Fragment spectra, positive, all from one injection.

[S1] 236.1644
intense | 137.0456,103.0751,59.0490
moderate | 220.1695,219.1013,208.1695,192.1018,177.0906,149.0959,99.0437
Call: Likely formula C14H21NO2 ([M+H]+, ion C14H22NO2+). A better scan would help confirm this. Retention 243 s.
Annotated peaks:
  59.0490 = C3H7O+
  99.0437 = C5H7O2+
  103.0751 = C5H11O2+
  149.0959 = C10H13O+ (C4H9NO lost)
  177.0906 = C11H13O2+ (C3H9N lost)
  192.1018 = C11H14NO2+ (C3H8 lost)
  208.1695 = C13H22NO+ (CO lost)

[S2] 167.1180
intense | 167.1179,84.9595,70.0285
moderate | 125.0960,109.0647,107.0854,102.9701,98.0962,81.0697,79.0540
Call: Likely formula C9H14N2O ([M+H]+, ion C9H15N2O+). Retention 247 s.
Annotated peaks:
  70.0285 = C3H4NO+ (C6H11N lost)
  79.0540 = C6H7+ (C3H8N2O lost)
  81.0697 = C6H9+ (C3H6N2O lost)
  98.0962 = C6H12N+ (C3H3NO lost)
  107.0854 = C8H11+ (CH4N2O lost)
  109.0647 = C7H9O+ (C2H6N2 lost)
  125.0960 = C8H13O+ (CH2N2 lost)
  167.1179 = C9H15N2O+ precursor

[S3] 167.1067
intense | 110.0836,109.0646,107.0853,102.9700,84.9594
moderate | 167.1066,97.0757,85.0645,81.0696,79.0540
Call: Likely formula C10H14O2 ([M+H]+, ion C10H15O2+). Retention 249 s.

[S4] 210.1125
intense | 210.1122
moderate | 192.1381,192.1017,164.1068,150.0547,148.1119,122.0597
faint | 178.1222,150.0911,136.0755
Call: Likely formula C11H15NO3 ([M+H]+, ion C11H16NO3+). Retention 251 s.
Annotated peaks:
  122.0597 = C7H8NO+ (C4H8O2 lost)
  136.0755 = C8H10NO+ (C3H6O2 lost)
  148.1119 = C10H14N+ (CH2O3 lost)
  150.0547 = C8H8NO2+ (C3H8O lost)
  150.0911 = C9H12NO+ (C2H4O2 lost)
  164.1068 = C10H14NO+ (CH2O2 lost)
  192.1017 = C11H14NO2+ (H2O lost)
  210.1122 = C11H16NO3+ precursor

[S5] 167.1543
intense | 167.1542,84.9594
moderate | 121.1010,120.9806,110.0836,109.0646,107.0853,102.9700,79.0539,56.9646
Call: Best ion formula, uncertain: C10H19N2+. The call may need more than this one scan. Retention 251 s.

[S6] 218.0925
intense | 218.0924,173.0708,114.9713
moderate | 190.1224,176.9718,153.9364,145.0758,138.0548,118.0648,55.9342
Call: Neutral losses: CH3NO to 173.0708. Small ions: 145.0758 C9H9N2+, 138.0548 C7H8NO2+, 118.0648 C8H8N+. Candidate ion formulas, none certain: C11H12N3O2+, score 0.45. Retention 251 s.

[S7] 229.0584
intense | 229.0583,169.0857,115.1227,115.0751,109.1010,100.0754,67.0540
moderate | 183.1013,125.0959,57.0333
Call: Composition C10H10N2NaO3+; not identified further. Another ion of the same compound would help confirm this. Much of the strong signal is not assigned to this ion. Retention 254 s.

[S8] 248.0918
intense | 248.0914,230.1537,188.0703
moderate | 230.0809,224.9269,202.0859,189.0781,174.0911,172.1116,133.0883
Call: Neutral losses: H2O to 230.0809, CH2O2 to 202.0859, C2H4O2 to 188.0703, C2H2O3 to 174.0911. Small ions: 172.1116 C12H14N+. Retention 256 s.

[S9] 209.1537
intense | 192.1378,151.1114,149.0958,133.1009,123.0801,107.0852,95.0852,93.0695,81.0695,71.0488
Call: Likely formula C13H20O2 ([M+H]+, ion C13H21O2+). Retention 257 s.
Annotated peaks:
  71.0488 = C4H7O+
  81.0695 = C6H9+
  93.0695 = C7H9+
  95.0852 = C7H11+
  107.0852 = C8H11+
  123.0801 = C8H11O+ (C5H10O lost)
  133.1009 = C10H13+ (C3H8O2 lost)
  149.0958 = C10H13O+ (C3H8O lost)
  151.1114 = C10H15O+ (C3H6O lost)
Chance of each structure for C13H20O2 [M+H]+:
  CC(=O)C=CC12OC1(C)CCCC2(C)C 0.12
  something else 0.88

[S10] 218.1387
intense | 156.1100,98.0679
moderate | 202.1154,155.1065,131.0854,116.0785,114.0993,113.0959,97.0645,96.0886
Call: Likely formula C10H16O4 ([M+NH4]+, ion C10H20NO4+). Much of the strong signal is not assigned to this ion. Retention 258 s.

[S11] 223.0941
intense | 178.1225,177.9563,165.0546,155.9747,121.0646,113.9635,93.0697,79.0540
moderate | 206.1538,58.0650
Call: Best ion formula, uncertain: C10H16NaO4+. Much of the strong signal is not assigned to this ion. Retention 258 s.

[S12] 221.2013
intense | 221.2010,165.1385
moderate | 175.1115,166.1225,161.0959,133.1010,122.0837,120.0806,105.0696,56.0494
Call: Likely formula C14H24N2 ([M+H]+, ion C14H25N2+). Retention 259 s.
Annotated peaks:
  56.0494 = C3H6N+
  105.0696 = C8H9+
  120.0806 = C8H10N+
  122.0837 = C7H10N2+•
  133.1010 = C10H13+ (C4H12N2 lost)
  165.1385 = C10H17N2+ (C4H8 lost)
  221.2010 = C14H25N2+ precursor

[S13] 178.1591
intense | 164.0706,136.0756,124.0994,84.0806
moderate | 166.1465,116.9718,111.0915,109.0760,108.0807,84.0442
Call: Small ions: 108.0807 C7H10N+, 84.0806 C5H10N+. Commonly read as 84.0806 (lysine or pipecolate immonium), though other structures fit. Retention 259 s.

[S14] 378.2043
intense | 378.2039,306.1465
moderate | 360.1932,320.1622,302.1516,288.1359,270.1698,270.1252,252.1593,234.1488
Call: Neutral losses: H2O to 360.1932. Candidate ion formulas, none certain: C17H33NO6P+, score 0.68. Top candidate: [M+H]+ of C17H32NO6P. Under C17H33NO6P+: fragment formulas: 360.1932 C17H31NO5P+, 320.1622 C14H27NO5P+, 306.1465 C13H25NO5P+, 302.1516 C14H25NO4P+, 288.1359 C13H23NO4P+, 252.1593 C14H22NO3+, 234.1488 C14H20NO2+. Retention 260 s.

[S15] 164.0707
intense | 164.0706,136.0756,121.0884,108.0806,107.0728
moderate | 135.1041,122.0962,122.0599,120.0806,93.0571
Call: Composition C9H10NO2+; not identified further. Retention 261 s.
Annotated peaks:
  93.0571 = C6H7N+•
  107.0728 = C7H9N+•
  108.0806 = C7H10N+ (C2O2 lost)
  120.0806 = C8H10N+ (CO2 lost)
  122.0599 = C7H8NO+ (C2H2O lost)
  136.0756 = C8H10NO+ (CO lost)
  164.0706 = C9H10NO2+ precursor

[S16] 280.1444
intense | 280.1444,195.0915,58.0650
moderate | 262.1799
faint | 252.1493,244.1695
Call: Tentatively CN1CCN2c3ncccc3Cc3ccccc3C2C1=O (C17H17N3O, [M+H]+). Retention 262 s.
Annotated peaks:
  58.0650 = C3H8N+
  195.0915 = C13H11N2+ (C4H7NO lost)
  280.1444 = C17H18N3O+ precursor
Chance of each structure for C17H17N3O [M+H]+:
  CN1CCN2c3ncccc3Cc3ccccc3C2C1=O 0.54
  something else 0.46

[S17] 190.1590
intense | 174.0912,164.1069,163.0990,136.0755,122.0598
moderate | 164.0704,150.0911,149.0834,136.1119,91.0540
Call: Likely formula C13H19N ([M+H]+, ion C13H20N+). Much of the strong signal is not assigned to this ion. Retention 262 s.

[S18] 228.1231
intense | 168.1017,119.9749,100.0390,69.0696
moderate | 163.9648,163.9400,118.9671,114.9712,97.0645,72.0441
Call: Best ion formula, uncertain: C11H18NO4+. Retention 263 s.
Annotated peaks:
  69.0696 = C5H9+
  72.0441 = C3H6NO+
  97.0645 = C6H9O+
  100.0390 = C4H6NO2+
  168.1017 = C9H14NO2+ (C2H4O2 lost)

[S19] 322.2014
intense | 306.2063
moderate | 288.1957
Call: Composition C18H28NO4+; not identified further. Retention 267 s.

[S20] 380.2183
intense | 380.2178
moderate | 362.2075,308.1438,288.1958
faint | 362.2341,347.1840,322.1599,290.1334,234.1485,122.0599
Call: Best ion formula, uncertain: C19H30N3O5+. Retention 268 s.
Annotated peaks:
  122.0599 = C7H8NO+
  234.1485 = C14H20NO2+
  288.1958 = C18H26NO2+ (CH4N2O3 lost)
  347.1840 = C18H25N3O4+•
  362.2075 = C19H28N3O4+ (H2O lost)
  380.2178 = C19H30N3O5+ precursor

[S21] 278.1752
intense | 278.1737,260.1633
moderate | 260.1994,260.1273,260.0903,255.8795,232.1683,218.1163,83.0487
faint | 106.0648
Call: Likely formula C16H23NO3 ([M+H]+, ion C16H24NO3+). Retention 268 s.
Annotated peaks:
  83.0487 = C5H7O+
  106.0648 = C7H8N+
  218.1163 = C13H16NO2+ (C3H8O lost)
  232.1683 = C15H22NO+ (CH2O2 lost)
  260.1633 = C16H22NO2+ (H2O lost)
  278.1737 = C16H24NO3+ precursor

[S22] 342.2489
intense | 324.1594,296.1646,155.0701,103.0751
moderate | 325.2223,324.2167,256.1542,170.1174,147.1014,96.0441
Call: Small ions: 103.0751 C5H11O2+, 96.0441 C5H6NO+. Retention 269 s.

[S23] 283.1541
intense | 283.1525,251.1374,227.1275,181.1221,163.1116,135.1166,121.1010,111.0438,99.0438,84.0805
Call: Neutral losses: C6H10O5 to 121.1010. Small ions: 163.1116 C11H15O+, 135.1166 C10H15+, 121.1010 C9H13+, 111.0438 C6H7O2+, 99.0438 C5H7O2+, 84.0805 C5H10N+. Commonly read as 84.0805 (lysine or pipecolate immonium), though other structures fit. Retention 270 s.

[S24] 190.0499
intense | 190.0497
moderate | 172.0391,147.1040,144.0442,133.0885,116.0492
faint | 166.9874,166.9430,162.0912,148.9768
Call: Likely formula C10H7NO3 ([M+H]+, ion C10H8NO3+). Retention 270 s.

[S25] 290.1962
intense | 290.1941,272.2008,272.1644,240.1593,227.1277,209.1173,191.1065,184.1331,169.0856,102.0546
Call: Likely formula C14H27NO5 ([M+H]+, ion C14H28NO5+). A better scan would help confirm this. Retention 271 s.
Annotated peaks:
  102.0546 = C4H8NO2+
  184.1331 = C10H18NO2+
  191.1065 = C12H15O2+ (C2H13NO3 lost)
  209.1173 = C12H17O3+ (C2H11NO2 lost)
  227.1277 = C12H19O4+ (C2H9NO lost)
  240.1593 = C13H22NO3+ (CH6O2 lost)
  290.1941 = C14H28NO5+ precursor

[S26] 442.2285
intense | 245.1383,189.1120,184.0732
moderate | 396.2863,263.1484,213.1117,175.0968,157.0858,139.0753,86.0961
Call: Small ions: 157.0858 C8H13O3+, 139.0753 C8H11O2+, 86.0961 C5H12N+. Retention 274 s.

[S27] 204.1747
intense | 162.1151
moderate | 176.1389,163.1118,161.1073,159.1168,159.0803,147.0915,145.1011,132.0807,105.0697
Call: Best ion formula, uncertain: C14H22N+. The call may need more than this one scan. Much of the strong signal is not assigned to this ion. Retention 276 s.

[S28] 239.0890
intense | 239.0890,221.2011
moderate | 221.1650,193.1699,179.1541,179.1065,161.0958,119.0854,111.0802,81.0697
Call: Best ion formula, uncertain: C10H16NaO5+. Another ion of the same compound would help confirm this. Retention 276 s.

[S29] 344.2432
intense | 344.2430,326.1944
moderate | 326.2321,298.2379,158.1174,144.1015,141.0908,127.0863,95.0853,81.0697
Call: Best ion formula, uncertain: C18H34NO5+. Retention 277 s.
Annotated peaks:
  81.0697 = C6H9+
  95.0853 = C7H11+
  141.0908 = C8H13O2+
  144.1015 = C7H14NO2+
  158.1174 = C8H16NO2+
  298.2379 = C17H32NO3+ (CH2O2 lost)
  326.2321 = C18H32NO4+ (H2O lost)
  344.2430 = C18H34NO5+ precursor

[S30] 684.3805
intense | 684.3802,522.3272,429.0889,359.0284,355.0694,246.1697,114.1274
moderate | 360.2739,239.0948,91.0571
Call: Neutral losses: C6H10O5 to 522.3272, C12H20O10 to 360.2739. Small ions: 114.1274 C7H16N+. Retention 278 s.

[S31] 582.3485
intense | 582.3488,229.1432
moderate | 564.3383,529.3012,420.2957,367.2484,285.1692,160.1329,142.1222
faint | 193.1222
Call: Neutral losses: C6H10O5 to 420.2957. Small ions: 160.1329 C8H18NO2+, 142.1222 C8H16NO+. Retention 280 s.

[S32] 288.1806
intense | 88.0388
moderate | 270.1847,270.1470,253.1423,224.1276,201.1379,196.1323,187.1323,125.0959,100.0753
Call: Likely formula C14H25NO5 ([M+H]+, ion C14H26NO5+). A better scan would help confirm this. Retention 280 s.
Annotated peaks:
  88.0388 = C3H6NO2+
  100.0753 = C5H10NO+
  125.0959 = C8H13O+
  187.1323 = C10H19O3+
  196.1323 = C11H18NO2+ (C3H8O3 lost)
  224.1276 = C12H18NO3+ (C2H8O2 lost)
  253.1423 = C14H21O4+ (H2O + NH3 lost)

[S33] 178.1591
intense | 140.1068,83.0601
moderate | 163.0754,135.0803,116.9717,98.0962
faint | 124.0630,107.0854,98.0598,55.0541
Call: Best ion formula, uncertain: C12H20N+. Much of the strong signal is not assigned to this ion. Retention 280 s.

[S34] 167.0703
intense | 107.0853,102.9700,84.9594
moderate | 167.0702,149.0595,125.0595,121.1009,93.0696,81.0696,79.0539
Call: Likely formula C9H10O3 ([M+H]+, ion C9H11O3+). Retention 282 s.

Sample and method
Instrument: Orbitrap Fusion Lumos
Preparation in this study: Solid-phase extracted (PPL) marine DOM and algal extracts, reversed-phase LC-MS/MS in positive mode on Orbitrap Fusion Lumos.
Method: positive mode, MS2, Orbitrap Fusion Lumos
Material: algal extract
Title: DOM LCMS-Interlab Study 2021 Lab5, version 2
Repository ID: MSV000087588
